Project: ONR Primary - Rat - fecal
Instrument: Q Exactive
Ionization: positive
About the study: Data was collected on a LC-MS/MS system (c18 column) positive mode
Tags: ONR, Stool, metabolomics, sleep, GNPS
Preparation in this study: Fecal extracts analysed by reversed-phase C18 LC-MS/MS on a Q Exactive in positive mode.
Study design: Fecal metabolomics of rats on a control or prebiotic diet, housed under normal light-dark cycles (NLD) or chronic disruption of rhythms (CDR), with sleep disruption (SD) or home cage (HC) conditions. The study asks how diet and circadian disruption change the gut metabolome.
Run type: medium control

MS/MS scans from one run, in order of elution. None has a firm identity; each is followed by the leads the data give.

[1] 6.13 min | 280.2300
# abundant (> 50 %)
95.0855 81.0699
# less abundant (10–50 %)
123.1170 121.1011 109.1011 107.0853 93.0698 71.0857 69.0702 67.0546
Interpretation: Fragments with one fitting formula: 71.0857 C5H11+, 69.0702 C5H9+, 67.0546 C5H7+. No confident formula. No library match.

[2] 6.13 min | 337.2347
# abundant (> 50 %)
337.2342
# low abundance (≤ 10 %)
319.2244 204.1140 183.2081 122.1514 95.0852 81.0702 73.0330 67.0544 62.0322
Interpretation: Tentative composition C18H34NaO4+. This spectrum alone may not be enough to confirm it.

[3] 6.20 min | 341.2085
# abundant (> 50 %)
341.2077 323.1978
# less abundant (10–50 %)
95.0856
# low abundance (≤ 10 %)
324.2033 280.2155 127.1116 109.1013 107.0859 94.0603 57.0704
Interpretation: C20H30NaO3+; most likely C20H30O3 as [M+Na]+. No structure assigned.
Peak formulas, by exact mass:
  57.0704 C4H9+
  95.0856 C7H11+
  323.1978 C20H28NaO2+ (loss of H2O)
  341.2077 precursor
Possible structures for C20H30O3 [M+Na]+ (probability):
  0.05 12-Hydroxyabietic acid, CC(C)C1=CC2=CCC3C(C)(C(=O)O)CCCC3(C)C2CC1O
  0.05 (Ent-7alpha)-7-Hydroxy-8(14),15-pimaradien-19-oic acid, C=CC1(C)C=C2C(O)CC3C(C)(C(=O)O)CCCC3(C)C2CC1
  0.90 none of these

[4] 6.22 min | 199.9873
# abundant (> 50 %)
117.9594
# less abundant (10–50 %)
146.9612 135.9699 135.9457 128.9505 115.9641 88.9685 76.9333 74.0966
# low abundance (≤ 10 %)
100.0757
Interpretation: Reads as inorganic or metal-containing ion.

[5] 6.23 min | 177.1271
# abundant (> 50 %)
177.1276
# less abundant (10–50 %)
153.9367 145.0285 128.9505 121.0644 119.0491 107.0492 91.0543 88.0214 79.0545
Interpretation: C12H17O+; most likely C12H16O as [M+H]+. No structure assigned.
Peak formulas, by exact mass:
  79.0545 C6H7+ (loss of C6H10O)
  91.0543 C7H7+ (loss of C5H10O)
  107.0492 C7H7O+ (loss of C5H10)
  119.0491 C8H7O+ (loss of C4H10)
  121.0644 C8H9O+ (loss of C4H8)
  177.1276 precursor
Possible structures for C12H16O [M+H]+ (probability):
  0.07 7,7-dimethyl-1,5,6,8-tetrahydronaphthalen-2-one, CC1(C)CCC2=C(CC(=O)C=C2)C1
  0.06 6,6-dimethyl-1,5,7,8-tetrahydronaphthalen-2-one, CC1(C)CCC2=C(C=CC(=O)C2)C1
  0.05 Hexanophenone, CCCCCC(=O)c1ccccc1
  0.82 none of these

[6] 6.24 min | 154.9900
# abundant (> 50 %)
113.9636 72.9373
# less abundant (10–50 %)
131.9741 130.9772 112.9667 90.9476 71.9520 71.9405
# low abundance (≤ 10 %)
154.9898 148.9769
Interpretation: Reads as inorganic or metal-containing ion.

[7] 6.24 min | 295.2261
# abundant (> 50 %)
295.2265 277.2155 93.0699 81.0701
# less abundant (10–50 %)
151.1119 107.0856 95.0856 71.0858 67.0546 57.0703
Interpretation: C18H31O3+; most likely C18H30O3 as [M+H]+. No structure assigned. Class: Fatty Acyls.
Peak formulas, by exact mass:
  57.0703 C4H9+
  67.0546 C5H7+
  71.0858 C5H11+
  81.0701 C6H9+
  93.0699 C7H9+
  95.0856 C7H11+
  107.0856 C8H11+
  151.1119 C10H15O+
  277.2155 C18H29O2+ (loss of H2O)
  295.2265 precursor

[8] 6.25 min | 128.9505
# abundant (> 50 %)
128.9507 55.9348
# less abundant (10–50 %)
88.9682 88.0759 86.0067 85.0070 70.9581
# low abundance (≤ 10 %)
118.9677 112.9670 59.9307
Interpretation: Reads as inorganic or metal-containing ion.

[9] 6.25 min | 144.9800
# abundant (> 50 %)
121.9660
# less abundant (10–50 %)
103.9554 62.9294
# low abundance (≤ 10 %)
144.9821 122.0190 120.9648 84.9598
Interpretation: Reads as inorganic or metal-containing ion.

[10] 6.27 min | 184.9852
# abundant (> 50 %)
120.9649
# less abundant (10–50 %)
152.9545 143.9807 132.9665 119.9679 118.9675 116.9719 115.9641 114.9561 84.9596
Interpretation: Reads as inorganic or metal-containing ion.

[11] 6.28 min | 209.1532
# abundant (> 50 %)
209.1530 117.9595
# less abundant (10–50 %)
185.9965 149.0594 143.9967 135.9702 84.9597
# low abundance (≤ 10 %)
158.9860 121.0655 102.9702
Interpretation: Composition C13H21O2+; not identified further. This scan alone may not settle the call. Much of the strong signal is not assigned to this ion.

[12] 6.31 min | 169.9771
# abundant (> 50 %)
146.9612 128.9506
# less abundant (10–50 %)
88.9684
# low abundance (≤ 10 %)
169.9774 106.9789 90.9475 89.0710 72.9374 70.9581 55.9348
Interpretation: Reads as inorganic or metal-containing ion.

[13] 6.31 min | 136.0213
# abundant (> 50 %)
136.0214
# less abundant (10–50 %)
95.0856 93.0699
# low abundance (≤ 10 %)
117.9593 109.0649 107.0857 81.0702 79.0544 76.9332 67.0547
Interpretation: No confident formula. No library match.

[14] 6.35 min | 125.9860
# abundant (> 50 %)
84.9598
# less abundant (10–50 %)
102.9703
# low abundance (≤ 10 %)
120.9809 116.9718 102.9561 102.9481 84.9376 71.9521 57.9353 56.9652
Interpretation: Reads as inorganic or metal-containing ion.

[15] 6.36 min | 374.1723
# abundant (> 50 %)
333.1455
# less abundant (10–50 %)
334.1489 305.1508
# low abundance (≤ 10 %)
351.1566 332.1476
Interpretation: Tentative formulas, best first: C18H29ClNO5+, score 0.13. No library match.
